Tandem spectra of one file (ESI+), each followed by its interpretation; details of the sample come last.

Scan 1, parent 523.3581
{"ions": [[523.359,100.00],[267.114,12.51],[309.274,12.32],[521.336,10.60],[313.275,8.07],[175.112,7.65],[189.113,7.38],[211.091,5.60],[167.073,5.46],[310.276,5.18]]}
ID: Tentative composition C28H52NaO7+. A better scan would help confirm this. Eluted at 9.0 min.

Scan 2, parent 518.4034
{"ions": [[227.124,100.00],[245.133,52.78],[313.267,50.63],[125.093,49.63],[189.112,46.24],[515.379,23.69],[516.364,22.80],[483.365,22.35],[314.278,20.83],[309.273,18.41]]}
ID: Tentative composition C28H56NO7+. Much of the strong signal is not assigned to this ion. Eluted at 9.0 min.

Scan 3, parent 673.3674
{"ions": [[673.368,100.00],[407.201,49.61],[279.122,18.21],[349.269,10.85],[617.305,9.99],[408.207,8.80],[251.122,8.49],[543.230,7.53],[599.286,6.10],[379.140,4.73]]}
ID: Precursor loses C4H8 to 617.305. Candidate ion formulas, none certain: C36H53N2O10+ 0.10. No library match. Eluted at 9.2 min.

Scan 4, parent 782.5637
{"ions": [[184.070,100.00],[782.566,91.70,"precursor"],[599.497,76.07,"C37H68NaO4+ loss of C5H14NO4P"],[133.081,62.70],[723.490,60.50,"C39H73NaO8P+ loss of C3H9N"],[146.978,58.79],[724.489,31.08,"C38H72NNaO8P+ loss of C4H10"],[177.106,26.03],[578.512,20.37],[175.093,18.88]]}
ID: Tentative composition C42H82NNaO8P+. Likely class: Glycerophospholipids. Estimated probability 0.86. Eluted at 9.2 min.

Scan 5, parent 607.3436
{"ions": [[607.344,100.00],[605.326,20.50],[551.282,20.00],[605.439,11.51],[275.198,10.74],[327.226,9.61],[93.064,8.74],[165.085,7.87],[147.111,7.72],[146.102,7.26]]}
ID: Precursor loses C4H8 to 551.282. No confident formula. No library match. Eluted at 9.2 min.

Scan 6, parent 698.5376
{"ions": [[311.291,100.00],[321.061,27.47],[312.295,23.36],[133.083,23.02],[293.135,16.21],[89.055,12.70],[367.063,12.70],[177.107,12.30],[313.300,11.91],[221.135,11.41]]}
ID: Tentative composition C36H76NO11+. A better scan would help confirm this. Much of the strong signal is not assigned to this ion. Eluted at 9.4 min.

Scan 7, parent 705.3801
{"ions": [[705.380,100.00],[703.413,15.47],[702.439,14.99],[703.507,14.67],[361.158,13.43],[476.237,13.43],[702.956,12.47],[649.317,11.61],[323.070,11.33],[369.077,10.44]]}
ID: Tentative composition C36H58NaO12+. A better scan would help confirm this. Eluted at 9.4 min.

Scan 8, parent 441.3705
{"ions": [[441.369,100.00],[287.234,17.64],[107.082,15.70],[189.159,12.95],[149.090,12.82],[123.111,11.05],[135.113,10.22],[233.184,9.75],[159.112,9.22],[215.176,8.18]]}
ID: The ion is C30H49O2+. Eluted at 9.4 min.

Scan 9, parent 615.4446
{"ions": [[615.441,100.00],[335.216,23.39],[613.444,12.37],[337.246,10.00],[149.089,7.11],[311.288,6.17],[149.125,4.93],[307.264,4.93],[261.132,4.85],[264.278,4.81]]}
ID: Tentative composition C32H64NaO9+. This ion alone may not settle the call. Eluted at 9.4 min.

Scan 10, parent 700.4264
{"ions": [[321.058,100.00,"C15H13O8+"],[367.066,40.99,"C16H15O10+"],[349.054,37.84,"C16H13O9+"],[322.060,17.37],[259.056,16.99],[423.123,15.22],[311.292,13.65,"C20H39O2+"],[305.062,13.13],[149.095,12.32,"C10H13O+"],[151.107,12.13]]}
ID: Tentative composition C36H62NO12+. A better scan would help confirm this. Estimated probability 0.73. Eluted at 9.5 min.

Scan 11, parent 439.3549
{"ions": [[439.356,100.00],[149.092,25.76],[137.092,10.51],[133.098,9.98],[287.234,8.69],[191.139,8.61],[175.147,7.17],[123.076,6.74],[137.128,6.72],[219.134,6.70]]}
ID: The ion is C30H47O2+. Eluted at 9.6 min.

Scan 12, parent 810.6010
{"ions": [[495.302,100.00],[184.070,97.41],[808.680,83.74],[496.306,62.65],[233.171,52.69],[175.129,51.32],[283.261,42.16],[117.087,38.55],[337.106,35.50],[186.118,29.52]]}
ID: Tentative composition C46H85NO8P+. A better scan would help confirm this. Eluted at 9.8 min.

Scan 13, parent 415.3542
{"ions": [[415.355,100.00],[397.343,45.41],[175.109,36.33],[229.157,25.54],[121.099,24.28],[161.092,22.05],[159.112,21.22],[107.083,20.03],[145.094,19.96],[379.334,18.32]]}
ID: Tentative composition C28H47O2+. Much of the strong signal is not assigned to this ion. Eluted at 9.8 min.

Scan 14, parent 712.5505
{"ions": [[414.299,100.00,"C26H40NO3+"],[339.265,33.25],[415.300,31.67],[321.258,13.09,"C24H33+"],[215.175,11.21],[201.162,10.62],[340.270,9.23],[175.143,8.98],[252.158,7.96,"C14H22NO3+"],[238.139,6.31]]}
ID: Tentative composition C44H74NO6+. A better scan would help confirm this. Estimated probability 0.78. Eluted at 9.9 min.

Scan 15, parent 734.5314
{"ions": [[734.531,100.00,"precursor"],[443.351,91.46],[454.294,74.61],[444.355,24.26],[455.297,22.05],[732.515,20.06],[184.068,11.99],[731.522,9.94],[456.303,8.25],[527.367,7.45,"C31H52NaO5+"]]}
ID: Tentative composition C44H73NNaO6+. This ion alone may not settle the call. Estimated probability 0.76. Eluted at 9.9 min.

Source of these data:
Organism or sample type: Homo sapiens
MS platform: maXis
Study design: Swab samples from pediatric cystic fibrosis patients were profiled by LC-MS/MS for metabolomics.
Clinical group: pediatric cystic fibrosis
Method: maXis LC-MS/MS
Dataset: Pediatric CF samples
